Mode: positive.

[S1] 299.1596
m/z=299.1615, I=100, assignment=C14H23N2O5+ (precursor);
m/z=219.0354, I=23;
m/z=209.1291, I=8, assignment=C11H17N2O2+ (C3H6O3 lost);
m/z=199.1082, I=17, assignment=C9H15N2O3+;
m/z=195.0114, I=19;
m/z=191.0761, I=8;
m/z=183.1143, I=5;
m/z=182.1296, I=6;
m/z=175.0440, I=5;
m/z=147.0507, I=5;
m/z=136.0757, I=5, assignment=C8H10NO+;
m/z=136.0622, I=6;
m/z=129.1015, I=5, assignment=C6H13N2O+;
m/z=116.0705, I=7, assignment=C5H10NO2+;
m/z=101.0597, I=24, assignment=C5H9O2+;
m/z=84.0811, I=6, assignment=C5H10N+;
m/z=70.0656, I=14, assignment=C4H8N+;
m/z=55.0548, I=7, assignment=C4H7+
What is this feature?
Tentative composition C14H23N2O5+. Estimated probability 0.63. Retention 0.4 min.

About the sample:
Organism: Homo sapiens
Instrument: Q Exactive
Extract: 90% methanol
Swab type: S1
Method: C18 RP-UHPLC Q Exactive positive
Material: feces
Dataset: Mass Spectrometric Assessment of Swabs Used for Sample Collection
Keywords: Swab, metabolomics, GNPS, feces
